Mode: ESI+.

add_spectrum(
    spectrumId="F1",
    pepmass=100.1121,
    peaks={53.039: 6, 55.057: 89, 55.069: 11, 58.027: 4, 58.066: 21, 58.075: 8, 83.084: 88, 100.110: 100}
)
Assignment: Losses from the precursor: C3H6 to 58.066. Low-mass fragments fit 58.066 C3H8N+. RT 0.1 min.

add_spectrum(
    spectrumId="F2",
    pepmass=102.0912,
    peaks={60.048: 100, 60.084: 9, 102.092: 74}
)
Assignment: Ion formula probably C5H12NO+. RT 0.1 min.

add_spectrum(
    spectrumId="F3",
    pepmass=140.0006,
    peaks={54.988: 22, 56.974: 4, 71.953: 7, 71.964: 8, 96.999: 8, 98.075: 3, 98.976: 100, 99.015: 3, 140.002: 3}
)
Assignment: Reads as inorganic or metal-containing ion. (p = 0.80). RT 0.1 min.

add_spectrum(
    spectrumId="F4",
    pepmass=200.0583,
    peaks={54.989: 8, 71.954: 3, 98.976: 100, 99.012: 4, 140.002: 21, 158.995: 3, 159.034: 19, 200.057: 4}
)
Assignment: Probably not a sample metabolite as such: calcium adduct ion, CaC7H14NO3+. (p = 0.58). RT 0.1 min.

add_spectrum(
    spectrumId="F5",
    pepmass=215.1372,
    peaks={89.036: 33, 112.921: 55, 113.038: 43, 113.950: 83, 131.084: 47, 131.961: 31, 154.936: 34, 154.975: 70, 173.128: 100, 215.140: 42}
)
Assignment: Ion formula probably C10H19N2O3+. This ion alone may not settle the call. RT 0.1 min.

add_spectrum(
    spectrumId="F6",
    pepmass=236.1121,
    peaks={58.078: 4, 98.974: 6, 117.057: 4, 159.065: (100, "C7H11O4+ (loss of C2H7NO2)"), 180.110: 4, 194.091: 7, 194.130: 4, 219.085: (4, "C9H15O6+ (loss of NH3)"), 219.137: 6, 236.112: (69, "C9H18NO6+ (precursor)")}
)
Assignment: Likely triacetin, CC(=O)OCC(COC(C)=O)OC(C)=O or a close isomer (C9H14O6, [M+NH4]+). (p = 0.78). RT 0.1 min.
Ranked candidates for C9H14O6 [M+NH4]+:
  triacetin, CC(=O)OCC(COC(C)=O)OC(C)=O 39%
  other 61%

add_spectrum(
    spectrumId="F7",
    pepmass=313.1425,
    peaks={65.039: 2, 91.055: (85, "C7H7+"), 91.079: 2, 121.025: 3, 149.023: (100, "C8H5O3+"), 205.087: (29, "C12H13O3+"), 271.950: 3, 313.143: (32, "C19H21O4+ (precursor)")}
)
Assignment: Likely Benzyl butyl phthalate, CCCCOC(=O)c1ccccc1C(=O)OCc1ccccc1 or a close isomer (C19H20O4, [M+H]+). Likely class: Benzene and substituted derivatives. (p = 0.81). RT 0.1 min.
Ranked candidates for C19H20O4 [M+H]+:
  Benzyl butyl phthalate, CCCCOC(=O)c1ccccc1C(=O)OCc1ccccc1 45%
  other 55%

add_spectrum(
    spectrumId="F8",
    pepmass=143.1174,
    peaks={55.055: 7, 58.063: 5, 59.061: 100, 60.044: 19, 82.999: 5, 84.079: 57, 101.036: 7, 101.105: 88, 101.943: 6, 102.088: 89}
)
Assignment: Ion formula probably C7H15N2O+. This ion alone may not settle the call. RT 0.1 min.

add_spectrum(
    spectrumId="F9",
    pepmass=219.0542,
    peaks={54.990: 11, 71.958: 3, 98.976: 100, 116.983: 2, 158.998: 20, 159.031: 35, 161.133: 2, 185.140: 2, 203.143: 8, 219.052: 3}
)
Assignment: Reads as metal adduct ion. (p = 0.60). RT 0.1 min.

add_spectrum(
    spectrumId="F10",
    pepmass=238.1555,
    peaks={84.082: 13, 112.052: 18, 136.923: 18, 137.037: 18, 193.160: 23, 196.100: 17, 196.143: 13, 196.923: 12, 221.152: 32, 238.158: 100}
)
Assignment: Low-mass fragments fit 84.082 C5H10N+. RT 0.1 min.

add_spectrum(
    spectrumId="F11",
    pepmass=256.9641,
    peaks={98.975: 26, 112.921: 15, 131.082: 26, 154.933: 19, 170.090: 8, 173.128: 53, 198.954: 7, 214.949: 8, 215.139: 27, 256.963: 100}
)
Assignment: Reads as inorganic or metal-containing ion. (p = 0.80). RT 0.1 min.

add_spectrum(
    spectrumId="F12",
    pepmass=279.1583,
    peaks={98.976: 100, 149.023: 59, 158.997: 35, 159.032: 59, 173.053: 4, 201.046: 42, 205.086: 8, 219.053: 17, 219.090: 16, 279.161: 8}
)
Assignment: Probably not a sample metabolite as such: calcium adduct ion, CaC10H27N2O4+. (p = 0.73). RT 0.1 min.

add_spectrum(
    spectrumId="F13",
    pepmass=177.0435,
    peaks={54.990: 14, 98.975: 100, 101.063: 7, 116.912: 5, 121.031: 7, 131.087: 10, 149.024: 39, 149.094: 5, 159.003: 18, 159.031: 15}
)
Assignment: Reads as metal adduct ion. (p = 0.84). RT 0.2 min.

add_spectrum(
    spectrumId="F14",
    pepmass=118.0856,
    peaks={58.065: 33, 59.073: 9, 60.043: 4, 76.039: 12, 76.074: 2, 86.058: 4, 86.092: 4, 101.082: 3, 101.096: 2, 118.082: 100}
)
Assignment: Losses from the precursor: C3H6 to 76.039, C2H4O2 to 58.065. Low-mass fragments fit 101.082 C3H9N4+, 76.039 C2H6NO2+, 58.065 C3H8N+. Tentative formulas, best first: C5H12NO2+ (score 0.40, explains 36%). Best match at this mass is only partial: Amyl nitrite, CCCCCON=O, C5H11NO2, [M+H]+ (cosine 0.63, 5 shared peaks). RT 0.3 min.

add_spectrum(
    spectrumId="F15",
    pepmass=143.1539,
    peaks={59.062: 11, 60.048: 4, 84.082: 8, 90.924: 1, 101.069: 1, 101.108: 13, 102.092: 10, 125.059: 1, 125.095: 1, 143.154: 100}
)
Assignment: Ion formula probably C8H19N2+. This spectrum alone may not be enough to confirm it. RT 0.3 min.

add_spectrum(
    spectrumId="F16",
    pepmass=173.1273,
    peaks={89.034: (64, "C2H5N2O2+ (loss of C6H12)"), 111.043: 12, 113.953: 9, 115.084: 15, 127.068: 9, 128.060: 9, 131.083: (100, "C5H11N2O2+ (loss of C3H6)"), 137.060: 11, 145.121: 17, 173.130: (76, "C8H17N2O2+ (precursor)")}
)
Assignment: Ion formula probably C8H17N2O2+. May be an in-source fragment. (p = 0.60). RT 0.3 min.

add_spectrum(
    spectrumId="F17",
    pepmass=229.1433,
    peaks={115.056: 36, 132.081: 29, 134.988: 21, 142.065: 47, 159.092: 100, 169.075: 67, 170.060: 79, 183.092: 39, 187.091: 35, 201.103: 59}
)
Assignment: Ion formula probably C12H21O4+. This spectrum alone may not be enough to confirm it. Some main peaks are unassigned, so the spectrum may be mixed. RT 0.3 min.

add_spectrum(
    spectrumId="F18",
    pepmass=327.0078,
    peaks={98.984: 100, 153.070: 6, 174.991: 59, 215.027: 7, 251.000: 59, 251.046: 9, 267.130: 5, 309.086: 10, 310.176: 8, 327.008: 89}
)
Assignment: C9H19Cl3O4P+; most likely C9H18Cl3O4P as [M+H]+. No structure assigned. Likely class: Organic phosphoric acids and derivatives. A better scan would help confirm this. (p = 0.83). RT 0.3 min.
Ranked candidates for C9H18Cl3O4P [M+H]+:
  Tris(1-chloro-2-propyl)phosphate, CC(CCl)OP(=O)(OC(C)CCl)OC(C)CCl 38%
  Tris(2-chloropropyl) phosphate, CC(Cl)COP(=O)(OCC(C)Cl)OCC(C)Cl 9%
  Tris(3-chloropropyl) phosphate, O=P(OCCCCl)(OCCCCl)OCCCCl 3%
  bis(1-chloropropan-2-yl) 2-chloropropyl phosphate, CC(Cl)COP(=O)(OC(C)CCl)OC(C)CCl 3%
  other 47%

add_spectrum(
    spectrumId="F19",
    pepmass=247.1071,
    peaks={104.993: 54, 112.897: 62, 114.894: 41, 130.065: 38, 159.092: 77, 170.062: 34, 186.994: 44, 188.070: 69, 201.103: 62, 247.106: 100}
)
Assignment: The ion is C13H15N2O3+. A better scan would help confirm this. RT 0.4 min.

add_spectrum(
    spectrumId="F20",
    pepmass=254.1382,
    peaks={117.074: 5, 127.088: 3, 145.100: 6, 156.043: (22, "C7H8O4+•"), 163.079: 4, 170.096: (3, "C12H12N+ (loss of CH8O4)"), 191.106: (10, "C12H15O2+ (loss of CH5NO2)"), 219.105: 16, 236.097: 5, 254.138: (100, "C13H20NO4+ (precursor)")}
)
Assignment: Ion formula probably C13H20NO4+. (p = 0.70). RT 0.4 min.

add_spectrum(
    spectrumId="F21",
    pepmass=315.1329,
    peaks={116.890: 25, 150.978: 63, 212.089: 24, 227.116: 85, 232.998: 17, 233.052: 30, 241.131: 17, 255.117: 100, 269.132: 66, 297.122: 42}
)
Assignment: Losses from the precursor: H2O to 297.122. RT 0.4 min.

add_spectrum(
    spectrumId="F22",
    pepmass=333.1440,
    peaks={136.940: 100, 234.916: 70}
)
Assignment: Ion formula probably C17H21N2O5+. A better scan would help confirm this. Some main peaks are unassigned, so the spectrum may be mixed. RT 0.4 min.

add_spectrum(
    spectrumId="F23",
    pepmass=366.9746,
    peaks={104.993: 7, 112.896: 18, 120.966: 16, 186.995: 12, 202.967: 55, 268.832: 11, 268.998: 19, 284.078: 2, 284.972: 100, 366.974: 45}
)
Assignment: Reads as inorganic or metal-containing ion. (p = 0.80). RT 0.4 min.

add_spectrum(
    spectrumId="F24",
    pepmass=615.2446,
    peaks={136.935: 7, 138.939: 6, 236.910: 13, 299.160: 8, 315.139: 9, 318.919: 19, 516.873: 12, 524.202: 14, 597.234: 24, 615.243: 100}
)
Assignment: Ion formula probably C33H35N4O8+. A better scan would help confirm this. RT 0.4 min.

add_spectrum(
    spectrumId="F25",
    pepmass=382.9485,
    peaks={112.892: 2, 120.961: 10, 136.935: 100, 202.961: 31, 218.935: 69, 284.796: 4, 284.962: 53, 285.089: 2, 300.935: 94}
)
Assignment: Reads as inorganic or metal-containing ion. (p = 0.80). RT 0.4 min.

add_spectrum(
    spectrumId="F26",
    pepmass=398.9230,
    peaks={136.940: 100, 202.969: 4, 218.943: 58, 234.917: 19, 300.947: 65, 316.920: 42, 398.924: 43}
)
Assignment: Reads as inorganic or metal-containing ion. (p = 0.80). RT 0.4 min.

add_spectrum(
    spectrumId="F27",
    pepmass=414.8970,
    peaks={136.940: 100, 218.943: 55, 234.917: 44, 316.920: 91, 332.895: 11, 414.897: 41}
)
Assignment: Reads as inorganic or metal-containing ion. (p = 0.80). RT 0.4 min.

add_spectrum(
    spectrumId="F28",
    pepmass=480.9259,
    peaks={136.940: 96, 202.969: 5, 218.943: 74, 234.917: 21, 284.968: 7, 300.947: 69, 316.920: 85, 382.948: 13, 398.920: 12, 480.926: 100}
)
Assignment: Reads as inorganic or metal-containing ion. (p = 0.80). RT 0.4 min.

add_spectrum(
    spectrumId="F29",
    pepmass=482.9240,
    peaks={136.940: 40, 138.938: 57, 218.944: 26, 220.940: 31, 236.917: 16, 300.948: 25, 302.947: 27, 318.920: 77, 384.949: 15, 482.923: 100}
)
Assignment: Reads as inorganic or metal-containing ion. (p = 0.80). RT 0.4 min.

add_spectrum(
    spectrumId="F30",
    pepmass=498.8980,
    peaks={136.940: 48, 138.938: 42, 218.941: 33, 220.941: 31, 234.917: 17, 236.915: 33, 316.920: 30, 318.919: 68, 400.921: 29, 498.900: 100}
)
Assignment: Reads as inorganic or metal-containing ion. (p = 0.80). RT 0.4 min.

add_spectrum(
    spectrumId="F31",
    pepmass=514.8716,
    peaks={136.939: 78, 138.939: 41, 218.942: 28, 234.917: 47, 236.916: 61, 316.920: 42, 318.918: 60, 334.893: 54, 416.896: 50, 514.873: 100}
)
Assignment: Reads as inorganic or metal-containing ion. (p = 0.80). RT 0.4 min.

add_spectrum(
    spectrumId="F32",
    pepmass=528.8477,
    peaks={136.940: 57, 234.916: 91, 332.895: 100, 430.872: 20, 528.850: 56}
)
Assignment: Reads as inorganic or metal-containing ion. (p = 0.80). RT 0.4 min.

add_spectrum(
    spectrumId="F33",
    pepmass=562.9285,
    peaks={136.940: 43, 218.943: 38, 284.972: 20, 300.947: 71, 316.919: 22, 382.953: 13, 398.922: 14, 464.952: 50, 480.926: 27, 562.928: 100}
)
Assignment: Reads as inorganic or metal-containing ion. (p = 0.80). RT 0.4 min.

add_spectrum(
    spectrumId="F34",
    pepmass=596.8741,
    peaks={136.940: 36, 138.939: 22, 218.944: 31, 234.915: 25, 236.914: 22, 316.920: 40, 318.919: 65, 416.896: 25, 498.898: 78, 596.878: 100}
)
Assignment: Reads as inorganic or metal-containing ion. (p = 0.80). RT 0.4 min.

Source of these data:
Organism or sample type: Homo sapiens
Sample metadata: material: plasma
Data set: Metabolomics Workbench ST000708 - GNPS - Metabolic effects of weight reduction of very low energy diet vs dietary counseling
Tags: Metabolomics Workbench, ST000708, MS analysis
